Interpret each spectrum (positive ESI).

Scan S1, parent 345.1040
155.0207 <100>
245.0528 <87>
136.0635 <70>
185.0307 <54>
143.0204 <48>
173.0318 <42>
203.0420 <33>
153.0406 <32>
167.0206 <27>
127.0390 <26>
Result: Candidate ion formulas, none certain: C16H17N4O3S+ (100% of fragment height). Elutes at 0.2 min.

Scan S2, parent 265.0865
119.0177 <100> [C4H7O2S+ from *C(CSC)C(=O)O]
84.0460 <39> [C4H6NO+ (loss of C5H11NO4S)]
130.0511 <11> [C5H8NO3+ from *C(=O)CCC(N)C(=O)O]
136.0633 <10> [C4H10NO4+ (loss of C5H7NOS)]
73.0300 <6> [C3H5O2+ (loss of C6H12N2O3S)]
121.0140 <4> [C3H5O5+ (loss of C6H12N2S)]
77.0073 <4>
120.0198 <4>
90.0385 <3>
138.0567 <3>
Result: [M+H]+ of C9H16N2O5S, probably Glutamyl-S-methylcysteine, CSCC(NC(=O)CCC(N)C(=O)O)C(=O)O. Class: Carboxylic acids and derivatives. (p = 0.71). Elutes at 0.3 min.
Ranked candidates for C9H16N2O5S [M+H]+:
  Glutamyl-S-methylcysteine, CSCC(NC(=O)CCC(N)C(=O)O)C(=O)O 0.71
  none of these 0.29

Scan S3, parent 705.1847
705.1849 <100> [precursor]
543.1329 <40> [C21H28NaO15+ (loss of C6H10O5)]
365.1060 <13>
544.1369 <8>
545.1353 <4>
264.0787 <2>
366.1088 <1>
Result: Best ion formula, uncertain: C27H38NaO20+. (p = 0.59). Elutes at 0.3 min.

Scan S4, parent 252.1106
136.0634 <100> [C5H6N5+ (loss of C5H8O3)]
195.1147 <63>
167.1184 <23>
125.0722 <21> [C6H9N2O+ (loss of C4H5N3O2)]
119.0354 <7> [C5H3N4+ (loss of C5H11NO3)]
123.0827 <6>
98.0599 <5>
133.1031 <5>
121.0480 <4>
137.0594 <4>
Result: [M+H]+ of C10H13N5O3; a weak lead is Deoxyadenosine, Nc1ncnc2c1ncn2C1CC(O)C(CO)O1 or something close to it. (p = 0.66). Elutes at 0.4 min.
Ranked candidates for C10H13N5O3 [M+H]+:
  Deoxyadenosine, Nc1ncnc2c1ncn2C1CC(O)C(CO)O1 0.40
  5'-deoxyadenosine, CC1OC(n2cnc3c(N)ncnc32)C(O)C1O 0.06
  cordycepin, Nc1ncnc2c1ncn2C1OC(CO)CC1O 0.05
  none of these 0.49

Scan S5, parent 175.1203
70.0669 <100> [C4H8N+ (loss of C2H7N3O2)]
116.0719 <15> [C5H10NO2+ from *CCCC(N)C(=O)O]
130.0985 <13> [C5H12N3O+ (loss of CH3NO)]
130.1248 <4>
85.0645 <4>
175.1217 <4> [precursor]
71.0707 <4>
84.0821 <3>
98.0617 <3>
Result: [M+H]+ of C6H14N4O2, probably Arginine, NC(N)=NCCCC(N)C(=O)O. Class: Carboxylic acids and derivatives. (p = 0.84). Elutes at 0.2 min.
Ranked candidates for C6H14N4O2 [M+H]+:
  Arginine, NC(N)=NCCCC(N)C(=O)O 0.84
  none of these 0.16

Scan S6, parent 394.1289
119.0175 <100> [C4H7O2S+ from *C(CSC)C(=O)O]
130.0511 <26> [C5H8NO3+ from *C(=O)CCC(N)C(=O)O]
84.0460 <16> [C4H6NO+]
202.0541 <13>
136.0438 <12> [C4H10NO2S+ from *NC(CSC)C(=O)O]
168.0670 <12> [C8H10NO3+]
195.0777 <7> [C9H11N2O3+ (loss of C5H13NO5S)]
265.0863 <7>
241.0833 <6> [C10H13N2O5+ (loss of C4H11NO3S)]
248.0600 <5>
Result: [M+H]+ of C14H23N3O8S, probably CSCC(NC(=O)CCC(NC(=O)CCC(N)C(=O)O)C(=O)O)C(=O)O. (p = 0.77). Elutes at 0.4 min.
Ranked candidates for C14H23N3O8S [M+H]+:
  CSCC(NC(=O)CCC(NC(=O)CCC(N)C(=O)O)C(=O)O)C(=O)O 0.77
  none of these 0.23

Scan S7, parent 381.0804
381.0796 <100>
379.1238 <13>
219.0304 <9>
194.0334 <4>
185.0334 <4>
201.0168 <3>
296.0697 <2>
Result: Likely inorganic or metal-containing ion. This scan alone may not settle the call. (p = 0.73). Elutes at 0.2 min.

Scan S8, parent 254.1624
195.1143 <100>
167.1192 <26> [C9H15N2O+ (loss of C2H5N3O)]
125.0718 <18> [C6H9N2O+ (loss of C5H11N3O)]
136.0638 <15> [C5H6N5+ (loss of C6H14O2)]
196.1154 <8>
254.1611 <7> [precursor]
98.0626 <6> [C5H8NO+ (loss of C6H12N4O)]
149.0598 <5>
153.0569 <4>
123.0810 <4>
Result: [M+H]+ of C11H19N5O2; a weak lead is Verpacamide A, NC(N)=NCCCC1NC(=O)C2CCCN2C1=O or something close to it. Class: Carboxylic acids and derivatives. (p = 0.66). Elutes at 0.4 min.
Ranked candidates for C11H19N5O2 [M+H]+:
  Verpacamide A, NC(N)=NCCCC1NC(=O)C2CCCN2C1=O 0.66
  none of these 0.34

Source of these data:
Organism: Vigna unguiculata
Instrument: maXis
Study design: Untargeted mass spectrometry of methanol extracts from legume (cowpea) food samples, part of a legume consumption study that also involved human urine. Samples are cowpea varieties and a few complex food samples, with blanks.
Strain: TUKARA
Extract: methanol
Project: legume consumption untargeted MS data
